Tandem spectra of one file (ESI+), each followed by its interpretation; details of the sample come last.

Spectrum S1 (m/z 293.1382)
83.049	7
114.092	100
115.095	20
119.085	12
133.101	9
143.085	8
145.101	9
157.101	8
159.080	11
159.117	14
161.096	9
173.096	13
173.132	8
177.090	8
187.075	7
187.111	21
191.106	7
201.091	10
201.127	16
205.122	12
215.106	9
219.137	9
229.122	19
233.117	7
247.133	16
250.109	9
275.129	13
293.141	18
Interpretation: C16H21O5+; most likely C16H20O5 as [M+H]+. No structure assigned. RT 4.6 min.

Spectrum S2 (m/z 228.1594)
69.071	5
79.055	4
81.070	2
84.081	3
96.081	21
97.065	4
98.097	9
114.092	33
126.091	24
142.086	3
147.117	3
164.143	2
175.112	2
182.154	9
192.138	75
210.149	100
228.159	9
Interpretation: C12H22NO3+; most likely C12H21NO3 as [M+H]+. No structure assigned. RT 4.7 min.
Fragment ions: 228.159: precursor | 210.149: C12H20NO2+ loss of H2O | 192.138: C12H18NO+ loss of 2 H2O | 182.154: C11H20NO+ loss of CH2O2 | 126.091: C7H12NO+ | 114.092: C6H12NO+ | 98.097: C6H12N+ | 96.081: C6H10N+ | 69.071: C5H9+

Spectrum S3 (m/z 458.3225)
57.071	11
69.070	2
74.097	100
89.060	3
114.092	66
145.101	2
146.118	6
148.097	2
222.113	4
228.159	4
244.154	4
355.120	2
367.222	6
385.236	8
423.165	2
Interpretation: C23H44N3O6+; most likely C23H43N3O6 as [M+H]+. No structure assigned. This scan alone may not settle the call. RT 4.8 min.
Fragment ions: 228.159: C12H22NO3+ | 146.118: C7H16NO2+ | 114.092: C6H12NO+ | 74.097: C4H12N+ | 57.071: C4H9+

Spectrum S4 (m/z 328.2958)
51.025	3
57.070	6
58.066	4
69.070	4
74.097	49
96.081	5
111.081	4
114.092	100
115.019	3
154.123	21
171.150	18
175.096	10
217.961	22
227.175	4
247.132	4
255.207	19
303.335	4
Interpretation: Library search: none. Tentative formulas, best first: C18H38N3O2+ (67% of fragment height). If right, neutral C18H37N3O2, [M+H]+. Assuming C18H38N3O2+: main product ions: 255.207 C14H27N2O2+, 171.150 C9H19N2O+, 154.123 C9H16NO+, 114.092 C6H12NO+, 96.081 C6H10N+, 74.097 C4H12N+, 58.066 C3H8N+, 57.070 C4H9+. RT 4.9 min.

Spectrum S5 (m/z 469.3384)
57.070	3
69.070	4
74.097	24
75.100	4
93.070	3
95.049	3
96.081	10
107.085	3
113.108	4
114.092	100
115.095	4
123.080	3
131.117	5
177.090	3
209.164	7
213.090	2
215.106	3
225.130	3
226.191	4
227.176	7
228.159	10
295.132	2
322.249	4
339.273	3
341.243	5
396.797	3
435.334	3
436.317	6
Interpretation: C24H45N4O5+; most likely C24H44N4O5 as [M+H]+. No structure assigned. RT 4.9 min.
Fragment ions: 227.176: C12H23N2O2+ | 131.117: C6H15N2O+ | 114.092: C6H12NO+ | 96.081: C6H10N+ | 74.097: C4H12N+ | 69.070: C5H9+
Structure candidates for C24H44N4O5 [M+H]+, most likely first: CC(=O)CCCC(=O)NCCCCCC(=O)NCCCCCC(=O)NCCCCCC(N)=O (in silico) 0.12 | something else 0.88

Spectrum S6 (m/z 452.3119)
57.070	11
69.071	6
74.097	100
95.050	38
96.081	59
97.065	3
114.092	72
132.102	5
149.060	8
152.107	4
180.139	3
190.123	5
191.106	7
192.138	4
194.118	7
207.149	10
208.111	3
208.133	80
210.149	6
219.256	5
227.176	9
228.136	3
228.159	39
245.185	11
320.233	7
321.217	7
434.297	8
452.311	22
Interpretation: C24H42N3O5+; most likely C24H41N3O5 as [M+H]+. No structure assigned. RT 5.1 min.
Fragment ions: 452.311: precursor | 228.159: C12H22NO3+ | 227.176: C12H23N2O2+ | 210.149: C12H20NO2+ | 208.133: C12H18NO2+ | 207.149: C12H19N2O+ | 194.118: C11H16NO2+ | 190.123: C12H16NO+ | 152.107: C9H14NO+ | 149.060: C9H9O2+ | 132.102: C6H14NO2+ | 114.092: C6H12NO+ | 96.081: C6H10N+ | 95.050: C6H7O+ | 74.097: C4H12N+ | 69.071: C5H9+ | 57.070: C4H9+

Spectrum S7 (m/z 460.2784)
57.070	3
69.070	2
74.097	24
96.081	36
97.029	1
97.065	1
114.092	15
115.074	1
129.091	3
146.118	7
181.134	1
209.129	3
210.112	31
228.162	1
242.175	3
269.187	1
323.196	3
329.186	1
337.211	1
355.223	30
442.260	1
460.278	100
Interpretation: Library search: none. No formula scored well. Fragments with one fitting formula: 146.118 C7H16NO2+, 129.091 C7H13O2+, 114.092 C6H12NO+, 96.081 C6H10N+, 74.097 C4H12N+, 69.070 C5H9+, 57.070 C4H9+. RT 5.3 min.

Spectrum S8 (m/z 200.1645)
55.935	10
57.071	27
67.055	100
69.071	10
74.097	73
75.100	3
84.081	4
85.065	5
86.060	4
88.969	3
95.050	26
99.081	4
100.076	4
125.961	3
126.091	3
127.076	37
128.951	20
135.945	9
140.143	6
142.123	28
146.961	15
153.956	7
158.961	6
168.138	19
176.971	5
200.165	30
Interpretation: C11H22NO2+; most likely C11H21NO2 as [M+H]+. No structure assigned. RT 5.3 min.
Fragment ions: 200.165: precursor | 168.138: C10H18NO+ loss of CH4O | 142.123: C8H16NO+ loss of C3H6O | 140.143: C9H18N+ loss of C2H4O2 | 127.076: C7H11O2+ loss of C4H11N | 100.076: C5H10NO+ | 95.050: C6H7O+ | 86.060: C4H8NO+ | 85.065: C5H9O+ | 84.081: C5H10N+ | 74.097: C4H12N+ | 69.071: C5H9+ | 67.055: C5H7+ | 57.071: C4H9+

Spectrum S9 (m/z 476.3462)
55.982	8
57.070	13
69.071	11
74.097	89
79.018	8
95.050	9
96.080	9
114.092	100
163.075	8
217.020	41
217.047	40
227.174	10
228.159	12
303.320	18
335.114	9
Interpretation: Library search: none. No formula scored well. Fragments with one fitting formula: 114.092 C6H12NO+, 95.050 C6H7O+, 74.097 C4H12N+, 69.071 C5H9+, 57.070 C4H9+. RT 5.4 min.

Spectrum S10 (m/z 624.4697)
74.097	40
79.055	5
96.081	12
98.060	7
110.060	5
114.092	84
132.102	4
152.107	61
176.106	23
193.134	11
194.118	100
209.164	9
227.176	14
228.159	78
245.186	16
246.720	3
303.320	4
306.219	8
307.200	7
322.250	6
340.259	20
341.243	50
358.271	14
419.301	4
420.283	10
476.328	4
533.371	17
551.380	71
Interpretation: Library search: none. No formula scored well. Fragments with one fitting formula: 152.107 C9H14NO+, 114.092 C6H12NO+, 98.060 C5H8NO+, 96.081 C6H10N+, 79.055 C6H7+, 74.097 C4H12N+. RT 5.5 min.

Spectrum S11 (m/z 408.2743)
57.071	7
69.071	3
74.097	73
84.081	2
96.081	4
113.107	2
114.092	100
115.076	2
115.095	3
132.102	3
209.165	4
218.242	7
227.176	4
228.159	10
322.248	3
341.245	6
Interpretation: Best ion formula, uncertain: C23H38NO5+. RT 6.1 min.
Fragment ions: 114.092: C6H12NO+ | 96.081: C6H10N+ | 74.097: C4H12N+ | 57.071: C4H9+

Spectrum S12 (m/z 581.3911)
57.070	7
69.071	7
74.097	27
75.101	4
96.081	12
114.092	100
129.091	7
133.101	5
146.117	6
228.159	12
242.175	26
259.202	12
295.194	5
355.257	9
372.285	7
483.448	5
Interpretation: C30H53N4O7+; most likely C30H52N4O7 as [M+H]+. No structure assigned. RT 6.1 min.
Fragment ions: 259.202: C13H27N2O3+ | 242.175: C13H24NO3+ | 146.117: C7H16NO2+ | 133.101: C10H13+ | 129.091: C7H13O2+ | 114.092: C6H12NO+ | 96.081: C6H10N+ | 74.097: C4H12N+ | 69.071: C5H9+ | 57.070: C4H9+
Structure candidates for C30H52N4O7 [M+H]+, most likely first: COC(=O)CCCCCNC(=O)CCCCCNC(=O)CCCCCNC(=O)CCCCCN1C(=O)CC(C)C1=O (in silico) 0.14 | something else 0.86

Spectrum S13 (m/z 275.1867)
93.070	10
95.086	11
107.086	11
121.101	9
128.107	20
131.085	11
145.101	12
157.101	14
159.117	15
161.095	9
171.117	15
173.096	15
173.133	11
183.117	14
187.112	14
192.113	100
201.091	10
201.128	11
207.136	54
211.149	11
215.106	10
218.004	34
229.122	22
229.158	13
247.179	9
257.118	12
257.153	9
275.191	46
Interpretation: Best ion formula, uncertain: C15H23N4O+. The call may need more than this one scan. RT 6.5 min.
Fragment ions: 275.191: precursor | 229.158: C14H19N3+• | 229.122: C13H15N3O+• | 207.136: C11H17N3O+• | 192.113: C10H14N3O+ loss of C5H9N | 187.112: C13H15O+ loss of C2H8N4 | 173.133: C13H17+ | 173.096: C12H13O+ | 171.117: C13H15+ | 159.117: C12H15+ | 157.101: C12H13+ | 145.101: C11H13+ | 131.085: C10H11+ | 128.107: C7H14NO+ | 121.101: C9H13+ | 107.086: C8H11+ | 95.086: C7H11+ | 93.070: C7H9+
Structure candidates for C15H22N4O [M+H]+, most likely first: CNC(=N)NCCCCNC(=O)C=Cc1ccccc1 (in silico) 0.10 | something else 0.90

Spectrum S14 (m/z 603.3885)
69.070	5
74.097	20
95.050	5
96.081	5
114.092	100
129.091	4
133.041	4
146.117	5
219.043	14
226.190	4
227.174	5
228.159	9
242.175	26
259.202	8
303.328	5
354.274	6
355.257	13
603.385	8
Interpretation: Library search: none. No formula scored well. Fragments with one fitting formula: 114.092 C6H12NO+, 96.081 C6H10N+, 95.050 C6H7O+, 74.097 C4H12N+, 69.070 C5H9+. RT 6.6 min.

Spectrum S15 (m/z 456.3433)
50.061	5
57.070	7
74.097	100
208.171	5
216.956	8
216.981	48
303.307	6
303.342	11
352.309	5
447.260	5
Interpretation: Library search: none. No formula scored well. Fragments with one fitting formula: 74.097 C4H12N+, 57.070 C4H9+. RT 9.1 min.

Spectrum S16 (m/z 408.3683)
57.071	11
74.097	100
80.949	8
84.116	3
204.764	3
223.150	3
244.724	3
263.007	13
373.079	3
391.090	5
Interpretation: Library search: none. No formula scored well. Fragments with one fitting formula: 74.097 C4H12N+, 57.071 C4H9+. RT 9.8 min.

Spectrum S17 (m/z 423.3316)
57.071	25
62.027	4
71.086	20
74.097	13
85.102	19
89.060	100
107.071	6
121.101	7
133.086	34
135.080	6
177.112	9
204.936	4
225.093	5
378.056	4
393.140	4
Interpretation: [M+H]+ of C22H46O7; a weak lead is CCCCCCCCCCOCCOCCOCCOCCOCCOCCO or something close to it. RT 9.9 min.
Fragment ions: 177.112: C8H17O4+ | 135.080: C9H11O+ | 133.086: C6H13O3+ | 121.101: C9H13+ | 107.071: C4H11O3+ | 89.060: C4H9O2+ | 85.102: C6H13+ | 71.086: C5H11+ | 57.071: C4H9+
Structure candidates for C22H46O7 [M+H]+, most likely first: CCCCCCCCCCOCCOCCOCCOCCOCCOCCO 0.58 | something else 0.42

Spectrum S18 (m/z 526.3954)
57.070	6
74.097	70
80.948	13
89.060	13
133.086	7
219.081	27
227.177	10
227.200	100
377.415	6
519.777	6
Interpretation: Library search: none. No formula scored well. Fragments with one fitting formula: 133.086 C6H13O3+, 89.060 C4H9O2+, 74.097 C4H12N+, 57.070 C4H9+. RT 10.2 min.

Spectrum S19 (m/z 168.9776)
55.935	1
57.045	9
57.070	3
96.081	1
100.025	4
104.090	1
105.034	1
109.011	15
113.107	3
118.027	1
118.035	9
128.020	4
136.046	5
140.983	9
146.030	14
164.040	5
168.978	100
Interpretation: [M+H]+ of C7H4OS2; best candidate, uncertain: 1,2-benzodithiol-3-one, O=c1ssc2ccccc12. RT 10.7 min.

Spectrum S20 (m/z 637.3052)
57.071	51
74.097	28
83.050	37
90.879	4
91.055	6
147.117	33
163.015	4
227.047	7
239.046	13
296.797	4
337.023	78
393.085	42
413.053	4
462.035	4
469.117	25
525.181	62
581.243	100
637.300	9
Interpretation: [M+H]+ of C33H50O8P2; best candidate, uncertain: CC(C)(C)c1ccc(OP2(=O)OCC3(CO2)COP(=O)(Oc2ccc(C(C)(C)C)cc2C(C)(C)C)OC3)c(C(C)(C)C)c1. Likely class: Organic phosphoric acids and derivatives. RT 10.8 min.
Fragment ions: 637.300: precursor | 581.243: C29H43O8P2+ loss of C4H8 | 525.181: C25H35O8P2+ | 239.046: C4H17O7P2+ | 227.047: C10H12O4P+ | 147.117: C11H15+ | 91.055: C7H7+ | 83.050: C5H7O+ | 57.071: C4H9+
Structure candidates for C33H50O8P2 [M+H]+, most likely first: CC(C)(C)c1ccc(OP2(=O)OCC3(CO2)COP(=O)(Oc2ccc(C(C)(C)C)cc2C(C)(C)C)OC3)c(C(C)(C)C)c1 0.65 | something else 0.35

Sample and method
Source given for the study: environmental samples
Acquired on: Q Exactive
Study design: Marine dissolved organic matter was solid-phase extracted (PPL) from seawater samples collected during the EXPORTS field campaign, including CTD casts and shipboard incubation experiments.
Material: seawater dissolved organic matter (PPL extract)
Method: LC-MS/MS positive mode, Q Exactive
Setting: CTD cast seawater
Dataset: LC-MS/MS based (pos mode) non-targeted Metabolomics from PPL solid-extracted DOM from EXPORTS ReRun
